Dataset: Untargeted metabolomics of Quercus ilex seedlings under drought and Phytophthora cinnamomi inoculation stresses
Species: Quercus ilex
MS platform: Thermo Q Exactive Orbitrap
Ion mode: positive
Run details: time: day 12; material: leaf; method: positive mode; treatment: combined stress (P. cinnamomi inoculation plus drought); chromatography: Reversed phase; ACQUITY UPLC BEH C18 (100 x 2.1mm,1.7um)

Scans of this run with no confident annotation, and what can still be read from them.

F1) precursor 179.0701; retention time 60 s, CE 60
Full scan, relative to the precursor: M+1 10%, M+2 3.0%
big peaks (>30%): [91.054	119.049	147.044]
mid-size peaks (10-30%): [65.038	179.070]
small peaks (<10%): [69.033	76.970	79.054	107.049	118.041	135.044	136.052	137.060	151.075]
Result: [M+H]+ of C10H10O3; best candidate, uncertain: Methyl 4-hydroxycinnamate, COC(=O)C=Cc1ccc(O)cc1. Confidence 0.52.
Chance of each structure for C10H10O3 [M+H]+: Methyl 4-hydroxycinnamate, COC(=O)C=Cc1ccc(O)cc1 0.52; something else 0.48
Peaks: 65.038: C5H5+; 91.054: C7H7+; 119.049: C8H7O+; 137.060: C8H9O2+; 147.044: C9H7O2+; 179.070: precursor

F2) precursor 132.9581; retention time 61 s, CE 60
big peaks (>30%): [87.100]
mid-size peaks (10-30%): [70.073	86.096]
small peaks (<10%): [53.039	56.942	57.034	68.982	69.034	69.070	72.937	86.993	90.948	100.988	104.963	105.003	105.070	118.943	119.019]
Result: Likely inorganic or metal-containing ion. This scan alone may not settle the call. Confidence 0.78. The spectrum may be mixed.

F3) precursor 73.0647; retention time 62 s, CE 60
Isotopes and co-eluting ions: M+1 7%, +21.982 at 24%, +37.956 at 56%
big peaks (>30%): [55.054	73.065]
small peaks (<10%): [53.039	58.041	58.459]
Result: Ion C4H9O+, likely [M+H]+ of C4H8O; structure open. Confidence 0.95.
Chance of each structure for C4H8O [M+H]+: Butanone, CCC(C)=O 0.30; 2-methylpropanal, CC(C)C=O 0.11; something else 0.59
Peaks: 55.054: C4H7+; 73.065: precursor

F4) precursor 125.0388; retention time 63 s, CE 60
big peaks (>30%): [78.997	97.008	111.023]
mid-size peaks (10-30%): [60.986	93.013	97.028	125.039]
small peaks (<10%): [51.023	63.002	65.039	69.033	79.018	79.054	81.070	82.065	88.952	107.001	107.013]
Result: Likely aluminium adduct ion: AlC2H10O4+. Confidence 0.86.

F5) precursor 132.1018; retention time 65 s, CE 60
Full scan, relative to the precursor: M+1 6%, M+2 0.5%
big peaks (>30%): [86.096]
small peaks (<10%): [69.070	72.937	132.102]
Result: Ion C6H14NO2+, likely [M+H]+ of C6H13NO2; structure open. Likely class: Carboxylic acids and derivatives. Confidence 0.77.
Chance of each structure for C6H13NO2 [M+H]+: Leucine, CC(C)CC(N)C(=O)O 0.34; Isoleucine, CCC(C)C(N)C(=O)O 0.07; 3-aminopentan-3-yl formate, CCC(N)(CC)OC=O 0.04; something else 0.55
Peaks: 86.096: C5H12N+; 132.102: precursor

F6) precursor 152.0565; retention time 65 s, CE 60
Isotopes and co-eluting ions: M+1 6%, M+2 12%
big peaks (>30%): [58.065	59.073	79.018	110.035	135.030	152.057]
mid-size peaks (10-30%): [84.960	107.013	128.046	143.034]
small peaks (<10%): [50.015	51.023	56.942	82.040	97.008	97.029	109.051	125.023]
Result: Precursor loses NH3 to 135.030. Low-mass fragments fit 135.030 C5H3N4O+, 110.035 C4H4N3O+, 97.029 C5H5O2+, 82.040 C3H4N3+, 79.018 C5H3O+, 58.065 C3H8N+.

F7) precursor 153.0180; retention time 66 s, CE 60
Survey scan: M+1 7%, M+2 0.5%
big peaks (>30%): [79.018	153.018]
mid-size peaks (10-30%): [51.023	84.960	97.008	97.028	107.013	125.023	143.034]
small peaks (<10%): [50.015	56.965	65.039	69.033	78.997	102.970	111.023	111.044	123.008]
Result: Likely Gallic acid, O=C(O)c1cc(O)c(O)c(O)c1 or a close isomer (C7H6O5, [M+H-H2O]+). Confidence 0.80.
Chance of each structure for C7H6O5 [M+H-H2O]+: Gallic acid, O=C(O)c1cc(O)c(O)c(O)c1 0.40; (3,4,5-trihydroxyphenyl) formate, O=COc1cc(O)c(O)c(O)c1 0.03; something else 0.57
Peaks: 51.023: C4H3+; 65.039: C5H5+; 79.018: C5H3O+; 97.028: C5H5O2+; 125.023: C6H5O3+; 153.018: precursor

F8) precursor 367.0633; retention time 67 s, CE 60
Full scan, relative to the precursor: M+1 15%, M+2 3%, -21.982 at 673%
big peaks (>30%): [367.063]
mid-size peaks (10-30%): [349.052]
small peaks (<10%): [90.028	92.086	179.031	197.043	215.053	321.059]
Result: [M+Na]+ of C14H16O10; best candidate, uncertain: Theogallin, O=C(OC1CC(O)(C(=O)O)CC(O)C1O)c1cc(O)c(O)c(O)c1. Likely class: Organooxygen compounds. This ion alone may not settle the call. Confidence 0.67.
Peaks: 179.031: C7H8NaO4+; 197.043: C7H10NaO5+; 215.053: C7H12NaO6+; 349.052: C14H14NaO9+; 367.063: precursor

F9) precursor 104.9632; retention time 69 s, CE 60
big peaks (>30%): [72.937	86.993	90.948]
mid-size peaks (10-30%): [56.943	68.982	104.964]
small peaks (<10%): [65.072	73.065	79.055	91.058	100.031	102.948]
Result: Likely inorganic or metal-containing ion. Confidence 0.80.

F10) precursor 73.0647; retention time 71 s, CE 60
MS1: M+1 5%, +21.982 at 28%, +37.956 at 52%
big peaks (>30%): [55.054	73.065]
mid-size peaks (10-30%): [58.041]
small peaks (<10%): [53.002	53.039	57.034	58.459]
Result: Ion C4H9O+, likely [M+H]+ of C4H8O; structure open. Confidence 0.95.
Chance of each structure for C4H8O [M+H]+: Butanone, CCC(C)=O 0.30; 2-methylpropanal, CC(C)C=O 0.11; something else 0.59
Peaks: 55.054: C4H7+; 73.065: precursor

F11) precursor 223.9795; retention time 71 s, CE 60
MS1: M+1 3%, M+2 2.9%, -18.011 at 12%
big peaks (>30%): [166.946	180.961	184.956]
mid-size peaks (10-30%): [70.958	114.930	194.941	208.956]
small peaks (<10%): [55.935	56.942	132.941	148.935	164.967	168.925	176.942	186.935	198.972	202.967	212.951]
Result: Likely inorganic or metal-containing ion. Confidence 0.80.

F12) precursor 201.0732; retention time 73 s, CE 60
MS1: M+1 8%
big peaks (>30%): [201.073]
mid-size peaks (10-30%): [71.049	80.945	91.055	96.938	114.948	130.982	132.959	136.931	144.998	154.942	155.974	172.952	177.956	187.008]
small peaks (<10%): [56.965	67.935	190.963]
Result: Best ion formula, uncertain: C7H14NaO5+. Much of the strong signal is not assigned to this ion.

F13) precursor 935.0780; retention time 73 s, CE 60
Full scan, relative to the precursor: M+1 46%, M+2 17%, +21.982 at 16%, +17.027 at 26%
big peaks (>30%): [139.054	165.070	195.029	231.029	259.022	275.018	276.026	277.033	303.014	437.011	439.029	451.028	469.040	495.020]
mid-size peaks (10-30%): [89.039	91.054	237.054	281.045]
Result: Ion C41H27O26+, likely [M+H]+ of C41H26O26; structure open. Confidence 0.95.
Chance of each structure for C41H26O26 [M+H]+: Castalagin, O=C1OCC2OC(=O)c3cc(O)c(O)c(O)c3-c3c(O)c(O)c(O)c4c3C(=O)OC(C2OC(=O)c2cc(O)c(O)c(O)c2-c2c1cc(O)c(O)c2O)C1OC(=O)c2c-4c(O)c(O)c(O)c2C1O 0.28; O=C1Oc2cc3c(c(O)c2O)-c2c(cc(O)c(O)c2O)C(=O)OC2C(O)OC4COC(=O)c5cc(c(O)c(O)c5-c5c(cc(O)c(O)c5O)C(=O)OC4C2OC3=O)Oc2c1cc(O)c(O)c2O 0.07; O=C1OCC2OC(=O)c3cc(O)c(O)c(O)c3-c3c(O)c(O)c(O)c4c3C(=O)OC(C2OC(=O)c2cc(O)c(O)c(O)c2-c2cc1c(O)c(O)c2O)C1OC(=O)c2c-4c(O)c(O)c(O)c2C1O 0.05; O=C1OC2C(COC(=O)c3cc(O)c(O)c(O)c3-c3cc1c(O)c(O)c3O)OC(=O)c1cc(O)c(O)c(O)c1-c1c(O)c(O)c(O)c3c1C(=O)OC2C1OC(=O)c2c-3c(O)c(O)c(O)c2C1O 0.04; something else 0.56
Peaks: 89.039: C7H5+; 91.054: C7H7+; 139.054: C11H7+; 165.070: C13H9+; 195.029: C9H7O5+; 231.029: C12H7O5+; 237.054: C15H9O3+; 275.018: C13H7O7+; 276.026: C13H8O7+•; 277.033: C13H9O7+; 281.045: C16H9O5+; 439.029: C21H11O11+; 469.040: C22H13O12+

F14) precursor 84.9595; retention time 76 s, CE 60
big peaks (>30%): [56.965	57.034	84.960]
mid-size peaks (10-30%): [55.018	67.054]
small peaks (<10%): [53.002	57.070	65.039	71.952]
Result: Likely inorganic or metal-containing ion. Confidence 0.80. The spectrum may be mixed.

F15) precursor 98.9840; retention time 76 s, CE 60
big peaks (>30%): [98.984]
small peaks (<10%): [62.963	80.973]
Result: Likely inorganic or metal-containing ion. This scan alone may not settle the call. Confidence 0.78.

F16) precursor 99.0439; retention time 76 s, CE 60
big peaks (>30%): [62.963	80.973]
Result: Best ion formula, uncertain: C5H7O2+. The spectrum may be mixed.

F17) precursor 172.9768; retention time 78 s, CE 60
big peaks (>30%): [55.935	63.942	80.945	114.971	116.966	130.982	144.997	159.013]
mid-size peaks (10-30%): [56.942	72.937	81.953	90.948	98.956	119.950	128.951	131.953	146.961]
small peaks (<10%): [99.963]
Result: Likely inorganic or metal-containing ion. Confidence 0.80. The spectrum may be mixed.

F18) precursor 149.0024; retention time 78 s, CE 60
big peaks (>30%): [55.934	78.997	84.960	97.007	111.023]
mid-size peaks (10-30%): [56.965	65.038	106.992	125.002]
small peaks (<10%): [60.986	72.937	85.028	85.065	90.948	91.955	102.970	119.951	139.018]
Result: Likely calcium adduct ion: CaC5H5N2O+. This scan alone may not settle the call. Confidence 0.69. The spectrum may be mixed.

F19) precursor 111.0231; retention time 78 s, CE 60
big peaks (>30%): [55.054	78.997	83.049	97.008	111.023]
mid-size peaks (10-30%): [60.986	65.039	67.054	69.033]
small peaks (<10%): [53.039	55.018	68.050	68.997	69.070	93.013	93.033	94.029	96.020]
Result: Precursor loses CH4O to 78.997. The spectrum may be mixed.

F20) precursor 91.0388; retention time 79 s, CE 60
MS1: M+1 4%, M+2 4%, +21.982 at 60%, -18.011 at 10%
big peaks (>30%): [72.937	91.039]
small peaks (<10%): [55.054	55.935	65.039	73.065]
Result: Ion C3H7O3+, likely [M+H]+ of C3H6O3; structure open.

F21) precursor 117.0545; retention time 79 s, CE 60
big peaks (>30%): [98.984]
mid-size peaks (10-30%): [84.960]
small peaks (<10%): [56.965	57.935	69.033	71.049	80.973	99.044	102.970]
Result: Ion C5H9O3+, likely [M+H]+ of C5H8O3; structure open. Much of the strong signal is not assigned to this ion. The spectrum may be mixed.

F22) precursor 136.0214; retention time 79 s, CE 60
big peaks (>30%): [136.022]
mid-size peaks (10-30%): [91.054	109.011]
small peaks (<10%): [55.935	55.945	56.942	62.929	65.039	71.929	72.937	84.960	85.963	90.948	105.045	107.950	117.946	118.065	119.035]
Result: Composition C7H6NS+; not identified further. The spectrum may be mixed.

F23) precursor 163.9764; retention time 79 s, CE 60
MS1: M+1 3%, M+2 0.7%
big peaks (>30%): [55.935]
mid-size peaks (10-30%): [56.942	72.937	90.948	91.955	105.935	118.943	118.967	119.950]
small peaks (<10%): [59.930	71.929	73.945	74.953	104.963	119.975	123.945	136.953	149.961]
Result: Likely inorganic or metal-containing ion. Confidence 0.80.

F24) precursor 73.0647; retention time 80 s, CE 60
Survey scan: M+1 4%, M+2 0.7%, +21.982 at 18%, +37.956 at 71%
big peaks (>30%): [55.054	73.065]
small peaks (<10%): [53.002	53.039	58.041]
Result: Ion C4H9O+, likely [M+H]+ of C4H8O; structure open. Likely class: Organooxygen compounds. Confidence 0.95.
Chance of each structure for C4H8O [M+H]+: Butanone, CCC(C)=O 0.30; 2-methylpropanal, CC(C)C=O 0.11; something else 0.59
Peaks: 55.054: C4H7+; 73.065: precursor

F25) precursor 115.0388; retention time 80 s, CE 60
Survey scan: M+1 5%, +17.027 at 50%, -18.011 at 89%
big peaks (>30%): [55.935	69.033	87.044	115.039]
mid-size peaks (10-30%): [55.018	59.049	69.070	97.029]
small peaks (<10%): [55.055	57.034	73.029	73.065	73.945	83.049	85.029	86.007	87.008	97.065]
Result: Ion C5H7O3+, likely [M+H]+ of C5H6O3; structure open. Confidence 0.79.
Chance of each structure for C5H6O3 [M+H]+: CC1=C(O)C(=O)CO1 0.06; 1,4-dioxepin-6-one, O=C1COC=COC1 0.04; methyl 2-oxobut-3-enoate, C=CC(=O)C(=O)OC 0.03; something else 0.87
Peaks: 55.018: C3H3O+; 57.034: C3H5O+; 59.049: C3H7O+; 69.033: C4H5O+; 85.029: C4H5O2+; 87.008: C3H3O3+; 87.044: C4H7O2+; 97.029: C5H5O2+; 115.039: precursor
